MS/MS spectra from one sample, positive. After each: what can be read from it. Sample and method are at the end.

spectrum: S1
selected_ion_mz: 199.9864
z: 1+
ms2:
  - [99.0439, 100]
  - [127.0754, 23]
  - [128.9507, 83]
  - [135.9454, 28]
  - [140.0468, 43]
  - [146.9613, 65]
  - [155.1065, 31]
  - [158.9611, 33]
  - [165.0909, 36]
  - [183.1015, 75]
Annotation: Probably not a sample metabolite as such: iron adduct ion, FeC5H8N2O3+. tR 80 s.

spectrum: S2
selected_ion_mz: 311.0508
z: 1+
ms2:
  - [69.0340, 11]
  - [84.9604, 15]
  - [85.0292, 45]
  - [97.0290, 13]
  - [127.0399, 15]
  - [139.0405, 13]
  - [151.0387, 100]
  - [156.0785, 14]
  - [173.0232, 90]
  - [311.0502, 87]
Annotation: Low-mass fragments fit 97.0290 C5H5O2+, 85.0292 C4H5O2+. Tentative formulas, best first: C12H11N2O8+, score 0.38; C13H15N2O3S2+, score 0.10. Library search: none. tR 83 s.

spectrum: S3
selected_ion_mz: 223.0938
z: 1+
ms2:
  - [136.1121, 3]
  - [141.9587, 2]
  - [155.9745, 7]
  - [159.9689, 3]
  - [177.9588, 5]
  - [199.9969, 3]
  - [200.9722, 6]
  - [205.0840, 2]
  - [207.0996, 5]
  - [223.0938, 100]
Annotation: Ion formula probably C10H16NaO4+. A better scan would help confirm this. tR 77 s.

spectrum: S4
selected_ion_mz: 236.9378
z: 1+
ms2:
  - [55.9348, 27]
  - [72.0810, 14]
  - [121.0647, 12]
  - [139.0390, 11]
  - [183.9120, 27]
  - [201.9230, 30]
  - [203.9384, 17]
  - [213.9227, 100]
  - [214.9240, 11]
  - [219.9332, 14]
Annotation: Reads as inorganic or metal-containing ion. tR 78 s.

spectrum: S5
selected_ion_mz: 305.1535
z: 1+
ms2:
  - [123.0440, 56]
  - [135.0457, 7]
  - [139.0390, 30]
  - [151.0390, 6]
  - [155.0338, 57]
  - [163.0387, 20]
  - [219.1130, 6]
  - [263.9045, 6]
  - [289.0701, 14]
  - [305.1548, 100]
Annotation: Tentative formulas, best first: C13H25N2O4S+, score 0.08. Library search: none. tR 85 s.

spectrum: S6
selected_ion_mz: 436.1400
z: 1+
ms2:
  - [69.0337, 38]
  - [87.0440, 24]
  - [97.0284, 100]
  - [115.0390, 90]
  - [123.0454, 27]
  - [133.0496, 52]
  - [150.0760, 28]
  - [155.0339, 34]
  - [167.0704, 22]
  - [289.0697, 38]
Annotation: Low-mass fragments fit 115.0390 C5H7O3+, 87.0440 C4H7O2+. Tentative formulas, best first: C24H22NO7+, score 0.42. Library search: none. tR 81 s.

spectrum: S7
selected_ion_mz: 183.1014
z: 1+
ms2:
  - [93.0698, 37, "C7H9+"]
  - [97.0647, 40, "C6H9O+"]
  - [99.0440, 83, "C5H7O2+"]
  - [113.9637, 100]
  - [123.0804, 55, "C8H11O+"]
  - [125.0597, 97, "C7H9O2+"]
  - [131.9743, 49]
  - [137.0962, 55, "C9H13O+"]
  - [165.0909, 76, "C10H13O2+"]
  - [183.1011, 62, "precursor"]
Annotation: Ion C10H15O3+, likely [M+H]+ of C10H14O3; structure open. tR 85 s.

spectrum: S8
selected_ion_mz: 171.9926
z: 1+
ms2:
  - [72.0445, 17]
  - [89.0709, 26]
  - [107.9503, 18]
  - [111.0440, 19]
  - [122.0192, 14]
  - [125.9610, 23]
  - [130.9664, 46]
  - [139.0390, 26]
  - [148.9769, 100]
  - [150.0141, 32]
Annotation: Reads as inorganic or metal-containing ion. A better scan would help confirm this. tR 86 s.

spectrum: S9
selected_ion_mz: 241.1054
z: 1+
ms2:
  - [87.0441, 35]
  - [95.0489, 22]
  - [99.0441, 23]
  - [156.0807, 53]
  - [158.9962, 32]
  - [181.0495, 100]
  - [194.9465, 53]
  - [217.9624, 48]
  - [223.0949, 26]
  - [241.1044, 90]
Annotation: Losses from the precursor: H2O to 223.0949, C6H10O4 to 95.0489. Low-mass fragments fit 87.0441 C4H7O2+. No formula scored well. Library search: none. tR 85 s.

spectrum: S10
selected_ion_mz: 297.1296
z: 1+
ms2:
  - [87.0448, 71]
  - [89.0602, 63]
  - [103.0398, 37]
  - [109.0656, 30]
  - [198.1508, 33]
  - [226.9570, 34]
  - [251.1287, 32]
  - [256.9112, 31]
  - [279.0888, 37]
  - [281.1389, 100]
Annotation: Low-mass fragments fit 109.0656 C7H9O+, 89.0602 C4H9O2+, 87.0448 C4H7O2+. No formula scored well. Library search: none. tR 85 s.

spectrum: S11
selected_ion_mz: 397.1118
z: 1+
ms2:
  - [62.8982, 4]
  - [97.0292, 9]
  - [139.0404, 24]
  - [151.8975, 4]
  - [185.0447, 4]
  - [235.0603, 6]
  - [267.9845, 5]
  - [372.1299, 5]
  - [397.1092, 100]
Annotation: Ion formula probably C18H21O10+. Another ion of the same compound would help confirm this. tR 82 s.

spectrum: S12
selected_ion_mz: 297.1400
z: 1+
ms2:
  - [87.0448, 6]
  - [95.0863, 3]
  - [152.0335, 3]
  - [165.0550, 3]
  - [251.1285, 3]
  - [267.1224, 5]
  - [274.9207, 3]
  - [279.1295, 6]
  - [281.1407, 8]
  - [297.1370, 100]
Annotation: Losses from the precursor: H2O to 279.1295. Low-mass fragments fit 95.0863 C7H11+, 87.0448 C4H7O2+. No formula scored well. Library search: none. tR 83 s.

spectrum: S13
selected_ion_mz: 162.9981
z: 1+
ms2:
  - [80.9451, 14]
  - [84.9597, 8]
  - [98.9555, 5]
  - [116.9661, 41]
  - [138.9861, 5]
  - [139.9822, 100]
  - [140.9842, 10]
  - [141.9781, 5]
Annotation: Reads as inorganic or metal-containing ion. tR 82 s.

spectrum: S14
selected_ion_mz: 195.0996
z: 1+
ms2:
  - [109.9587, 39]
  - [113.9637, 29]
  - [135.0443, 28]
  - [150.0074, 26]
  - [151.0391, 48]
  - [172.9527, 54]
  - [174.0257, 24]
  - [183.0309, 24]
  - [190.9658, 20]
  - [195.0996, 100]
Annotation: No formula scored well. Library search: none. tR 81 s.

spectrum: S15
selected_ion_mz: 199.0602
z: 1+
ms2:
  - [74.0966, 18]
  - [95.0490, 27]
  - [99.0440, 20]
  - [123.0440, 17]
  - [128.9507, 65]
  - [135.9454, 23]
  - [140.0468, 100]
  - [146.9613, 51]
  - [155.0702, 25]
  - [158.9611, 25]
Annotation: Ion C9H11O5+, likely [M+H]+ of C9H10O5; structure open. Much of the strong signal is not assigned to this ion. tR 82 s.

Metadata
Sample origin: Homo sapiens
Mass spectrometer: Q Exactive
Preparation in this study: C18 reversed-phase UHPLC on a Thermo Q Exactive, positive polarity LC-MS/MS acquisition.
Material: feces
Method: C18 RP-UHPLC, positive mode, Q Exactive
Project: ONR HumanStudy
Repository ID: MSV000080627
